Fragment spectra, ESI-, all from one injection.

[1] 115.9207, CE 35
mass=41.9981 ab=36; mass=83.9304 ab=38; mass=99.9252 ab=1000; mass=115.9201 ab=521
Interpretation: Likely inorganic or metal-containing ion. This scan alone may not settle the call. Retention time: 9.4 min.

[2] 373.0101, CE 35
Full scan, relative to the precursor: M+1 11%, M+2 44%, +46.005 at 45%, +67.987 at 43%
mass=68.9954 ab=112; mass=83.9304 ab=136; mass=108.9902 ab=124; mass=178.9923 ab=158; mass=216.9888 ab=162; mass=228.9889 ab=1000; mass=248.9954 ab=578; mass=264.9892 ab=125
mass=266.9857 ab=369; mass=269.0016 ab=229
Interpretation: Ranked ion formulas (unconfirmed): C16H9ClF3O5- (score 0.19, explains 79%). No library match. Retention time: 9.4 min.

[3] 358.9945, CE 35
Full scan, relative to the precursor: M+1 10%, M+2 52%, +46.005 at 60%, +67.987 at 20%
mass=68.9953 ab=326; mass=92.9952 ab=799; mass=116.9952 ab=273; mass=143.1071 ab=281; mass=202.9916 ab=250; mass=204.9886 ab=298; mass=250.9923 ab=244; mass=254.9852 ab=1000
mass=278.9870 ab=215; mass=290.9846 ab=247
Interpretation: Likely metal adduct ion. Retention time: 9.5 min.

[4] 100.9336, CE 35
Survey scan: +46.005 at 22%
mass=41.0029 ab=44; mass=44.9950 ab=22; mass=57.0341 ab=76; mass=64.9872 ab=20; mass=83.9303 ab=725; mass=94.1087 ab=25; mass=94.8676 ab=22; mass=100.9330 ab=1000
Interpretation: No formula scored well. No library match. Retention time: 9.5 min.

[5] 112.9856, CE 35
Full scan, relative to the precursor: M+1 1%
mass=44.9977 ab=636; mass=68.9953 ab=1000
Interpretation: [M-H]- of C2HF3O2, probably Trifluoroacetic acid, O=C(O)C(F)(F)F. Retention time: 9.5 min.
Peak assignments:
  68.9953 CF3- (CO2 lost)
Candidates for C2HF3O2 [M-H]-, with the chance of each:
  Trifluoroacetic acid, O=C(O)C(F)(F)F 0.81
  something else 0.19

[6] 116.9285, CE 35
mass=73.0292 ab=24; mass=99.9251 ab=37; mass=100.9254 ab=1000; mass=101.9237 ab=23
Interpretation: Likely inorganic or metal-containing ion. Retention time: 9.5 min.

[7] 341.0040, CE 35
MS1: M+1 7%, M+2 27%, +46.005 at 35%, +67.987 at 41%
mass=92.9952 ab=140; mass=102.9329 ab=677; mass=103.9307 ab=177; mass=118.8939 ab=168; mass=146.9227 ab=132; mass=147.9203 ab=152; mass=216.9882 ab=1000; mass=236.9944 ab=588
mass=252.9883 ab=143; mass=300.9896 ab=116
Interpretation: Likely nickel adduct ion: NiC10H11N4O6-. Retention time: 9.5 min.

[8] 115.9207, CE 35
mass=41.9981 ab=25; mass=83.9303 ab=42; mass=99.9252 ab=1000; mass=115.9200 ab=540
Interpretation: Likely inorganic or metal-containing ion. This scan alone may not settle the call. Retention time: 9.5 min.

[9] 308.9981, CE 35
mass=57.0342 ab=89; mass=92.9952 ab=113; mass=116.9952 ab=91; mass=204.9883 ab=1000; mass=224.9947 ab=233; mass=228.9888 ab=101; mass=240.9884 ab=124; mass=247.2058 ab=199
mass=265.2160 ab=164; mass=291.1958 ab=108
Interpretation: No formula scored well. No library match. The spectrum may be mixed. Retention time: 9.5 min.

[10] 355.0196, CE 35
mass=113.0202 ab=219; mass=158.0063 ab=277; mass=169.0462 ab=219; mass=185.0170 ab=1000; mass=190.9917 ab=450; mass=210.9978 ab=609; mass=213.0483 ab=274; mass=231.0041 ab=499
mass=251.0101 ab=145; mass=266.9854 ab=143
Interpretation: No formula scored well. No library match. The spectrum may be mixed. Retention time: 9.5 min.

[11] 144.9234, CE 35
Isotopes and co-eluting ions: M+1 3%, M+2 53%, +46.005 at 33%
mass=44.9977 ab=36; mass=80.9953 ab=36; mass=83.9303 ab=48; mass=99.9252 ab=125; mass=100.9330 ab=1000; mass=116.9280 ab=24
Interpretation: Likely inorganic or metal-containing ion. Retention time: 9.5 min.

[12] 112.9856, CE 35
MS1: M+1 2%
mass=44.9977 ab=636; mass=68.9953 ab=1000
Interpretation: [M-H]- of C2HF3O2, probably Trifluoroacetic acid, O=C(O)C(F)(F)F. Class: Carboxylic acids and derivatives. Retention time: 9.5 min.
Peak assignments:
  68.9953 CF3- (CO2 lost)
Candidates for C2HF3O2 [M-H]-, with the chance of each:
  Trifluoroacetic acid, O=C(O)C(F)(F)F 0.81
  something else 0.19

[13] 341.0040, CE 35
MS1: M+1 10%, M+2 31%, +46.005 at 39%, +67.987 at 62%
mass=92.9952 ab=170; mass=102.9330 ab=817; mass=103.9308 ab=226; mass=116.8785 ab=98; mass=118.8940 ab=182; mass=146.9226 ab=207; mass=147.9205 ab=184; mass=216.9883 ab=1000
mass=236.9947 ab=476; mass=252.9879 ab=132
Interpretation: Likely nickel adduct ion: NiC10H11N4O6-. Retention time: 9.5 min.

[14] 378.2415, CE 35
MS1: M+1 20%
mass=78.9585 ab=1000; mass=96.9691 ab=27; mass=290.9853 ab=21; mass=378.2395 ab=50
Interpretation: Probably SPBP 18:1;O2, C18H38NO5P, as [M-H]-. Retention time: 9.6 min.
Peak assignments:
  378.2395 C18H37NO5P- (precursor)
  78.9585 O3P-

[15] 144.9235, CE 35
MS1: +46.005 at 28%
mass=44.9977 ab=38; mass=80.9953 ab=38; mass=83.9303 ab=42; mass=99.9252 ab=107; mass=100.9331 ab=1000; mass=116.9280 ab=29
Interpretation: Likely inorganic or metal-containing ion. Retention time: 9.6 min.

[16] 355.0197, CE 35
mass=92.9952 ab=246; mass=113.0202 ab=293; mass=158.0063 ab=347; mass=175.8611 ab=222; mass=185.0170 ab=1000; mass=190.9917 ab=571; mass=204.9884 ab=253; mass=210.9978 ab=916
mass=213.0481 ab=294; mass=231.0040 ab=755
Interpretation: No formula scored well. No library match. The spectrum may be mixed. Retention time: 9.6 min.

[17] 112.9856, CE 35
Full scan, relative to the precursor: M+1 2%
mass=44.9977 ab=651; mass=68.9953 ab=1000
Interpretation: [M-H]- of C2HF3O2, probably Trifluoroacetic acid, O=C(O)C(F)(F)F. Class: Carboxylic acids and derivatives. Retention time: 9.6 min.
Peak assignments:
  68.9953 CF3- (CO2 lost)
Candidates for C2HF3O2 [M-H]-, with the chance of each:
  Trifluoroacetic acid, O=C(O)C(F)(F)F 0.81
  something else 0.19

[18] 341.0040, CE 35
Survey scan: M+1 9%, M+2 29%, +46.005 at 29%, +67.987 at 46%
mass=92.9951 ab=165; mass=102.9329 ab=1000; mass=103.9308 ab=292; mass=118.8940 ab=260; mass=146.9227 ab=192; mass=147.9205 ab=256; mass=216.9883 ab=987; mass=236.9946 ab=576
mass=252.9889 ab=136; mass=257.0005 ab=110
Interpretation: Likely nickel adduct ion: NiC10H11N4O6-. Retention time: 9.6 min.

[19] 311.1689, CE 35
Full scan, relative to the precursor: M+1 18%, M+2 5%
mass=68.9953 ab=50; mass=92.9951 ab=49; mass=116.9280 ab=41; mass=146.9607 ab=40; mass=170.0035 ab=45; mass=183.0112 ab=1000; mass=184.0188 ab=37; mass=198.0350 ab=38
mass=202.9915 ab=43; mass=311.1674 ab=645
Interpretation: C17H27O3S-; most likely C17H28O3S as [M-H]-. No structure assigned. This scan alone may not settle the call. Retention time: 9.6 min.
Peak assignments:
  311.1674 C17H27O3S- (precursor)
  183.0112 C8H7O3S-
Candidates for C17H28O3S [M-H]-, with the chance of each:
  4-undecylbenzenesulfonic acid, CCCCCCCCCCCc1ccc(S(=O)(=O)O)cc1 0.17
  4-undecan-3-ylbenzenesulfonic acid, CCCCCCCCC(CC)c1ccc(S(=O)(=O)O)cc1 0.03
  something else 0.80

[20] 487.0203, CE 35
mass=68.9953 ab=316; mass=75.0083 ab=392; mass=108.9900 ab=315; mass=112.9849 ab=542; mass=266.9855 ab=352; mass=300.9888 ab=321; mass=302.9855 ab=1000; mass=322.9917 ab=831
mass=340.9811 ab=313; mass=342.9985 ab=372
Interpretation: No formula scored well. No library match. The spectrum may be mixed. Retention time: 9.6 min.

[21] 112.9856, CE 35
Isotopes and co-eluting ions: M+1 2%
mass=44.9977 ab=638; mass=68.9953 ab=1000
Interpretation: [M-H]- of C2HF3O2, probably Trifluoroacetic acid, O=C(O)C(F)(F)F. Retention time: 9.6 min.
Peak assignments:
  68.9953 CF3- (CO2 lost)
Candidates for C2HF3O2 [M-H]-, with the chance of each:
  Trifluoroacetic acid, O=C(O)C(F)(F)F 0.81
  something else 0.19

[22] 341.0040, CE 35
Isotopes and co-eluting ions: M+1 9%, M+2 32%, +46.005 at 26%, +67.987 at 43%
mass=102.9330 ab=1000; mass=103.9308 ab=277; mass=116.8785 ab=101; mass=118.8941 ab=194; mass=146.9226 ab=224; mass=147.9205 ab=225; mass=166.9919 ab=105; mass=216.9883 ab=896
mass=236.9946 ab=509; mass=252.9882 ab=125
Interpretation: Likely nickel adduct ion: NiC10H11N4O6-. Retention time: 9.7 min.

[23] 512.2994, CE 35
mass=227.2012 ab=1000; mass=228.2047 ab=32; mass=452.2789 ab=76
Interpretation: Tentatively the lipid LPC 14:0 (C22H46NO7P, [M+HCOO]-). The spectrum may be mixed. Retention time: 9.7 min.
Peak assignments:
  227.2012 C14H27O2-

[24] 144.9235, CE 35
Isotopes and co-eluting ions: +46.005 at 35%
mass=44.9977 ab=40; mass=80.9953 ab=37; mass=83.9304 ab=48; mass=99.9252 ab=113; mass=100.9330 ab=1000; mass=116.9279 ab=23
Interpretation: Likely inorganic or metal-containing ion. Retention time: 9.7 min.

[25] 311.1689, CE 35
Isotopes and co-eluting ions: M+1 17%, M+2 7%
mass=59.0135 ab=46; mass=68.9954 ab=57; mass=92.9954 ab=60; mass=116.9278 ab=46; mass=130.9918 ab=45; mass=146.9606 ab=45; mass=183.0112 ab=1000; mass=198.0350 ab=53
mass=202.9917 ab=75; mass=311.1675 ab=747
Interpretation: C17H27O3S-; most likely C17H28O3S as [M-H]-. No structure assigned. This scan alone may not settle the call. Retention time: 9.7 min.
Peak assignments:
  311.1675 C17H27O3S- (precursor)
  183.0112 C8H7O3S-
  59.0135 C2H3O2-
Candidates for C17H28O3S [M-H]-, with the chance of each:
  4-undecylbenzenesulfonic acid, CCCCCCCCCCCc1ccc(S(=O)(=O)O)cc1 0.19
  4-undecan-3-ylbenzenesulfonic acid, CCCCCCCCC(CC)c1ccc(S(=O)(=O)O)cc1 0.03
  something else 0.78

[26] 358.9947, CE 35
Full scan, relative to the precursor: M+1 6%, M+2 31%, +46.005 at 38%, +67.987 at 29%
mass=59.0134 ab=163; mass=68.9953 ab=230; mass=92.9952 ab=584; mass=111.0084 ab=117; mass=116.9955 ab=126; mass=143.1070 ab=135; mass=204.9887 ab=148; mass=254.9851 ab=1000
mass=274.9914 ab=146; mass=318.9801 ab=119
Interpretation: Likely metal adduct ion. Retention time: 9.7 min.

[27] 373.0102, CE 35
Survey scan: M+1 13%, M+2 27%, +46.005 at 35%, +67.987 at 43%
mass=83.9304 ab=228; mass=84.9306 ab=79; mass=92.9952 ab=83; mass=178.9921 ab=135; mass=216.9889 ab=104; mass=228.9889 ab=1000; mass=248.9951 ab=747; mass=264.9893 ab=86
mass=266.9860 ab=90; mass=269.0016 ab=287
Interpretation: Ranked ion formulas (unconfirmed): C16H9ClF3O5- (score 0.19, explains 69%). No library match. Retention time: 9.7 min.

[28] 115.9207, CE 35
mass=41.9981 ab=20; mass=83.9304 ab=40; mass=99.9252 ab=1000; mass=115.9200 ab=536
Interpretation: Likely inorganic or metal-containing ion. This scan alone may not settle the call. Retention time: 9.7 min.

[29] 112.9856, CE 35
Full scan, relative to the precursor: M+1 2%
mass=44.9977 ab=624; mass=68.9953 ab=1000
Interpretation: [M-H]- of C2HF3O2, probably Trifluoroacetic acid, O=C(O)C(F)(F)F. Class: Carboxylic acids and derivatives. Retention time: 9.7 min.
Peak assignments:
  68.9953 CF3- (CO2 lost)
Candidates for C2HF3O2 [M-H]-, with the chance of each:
  Trifluoroacetic acid, O=C(O)C(F)(F)F 0.81
  something else 0.19

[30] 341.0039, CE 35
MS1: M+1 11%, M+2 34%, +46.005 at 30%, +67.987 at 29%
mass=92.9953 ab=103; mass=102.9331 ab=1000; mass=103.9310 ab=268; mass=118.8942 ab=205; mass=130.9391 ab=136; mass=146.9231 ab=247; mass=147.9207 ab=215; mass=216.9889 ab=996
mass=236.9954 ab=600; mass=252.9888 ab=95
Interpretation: Likely nickel adduct ion: NiC10H11N4O6-. Retention time: 9.7 min.

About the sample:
Sample origin: Homo sapiens
MS platform: Thermo Orbitrap Fusion Lumos Tribrid
Time: day 28 after CAR T infusion
Method: reversed-phase negative
Clinical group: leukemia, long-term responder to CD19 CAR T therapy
Material: bone marrow serum
Treatment: CD19 CAR T cell therapy
This injection: sample source: Bone marrow serum
Title: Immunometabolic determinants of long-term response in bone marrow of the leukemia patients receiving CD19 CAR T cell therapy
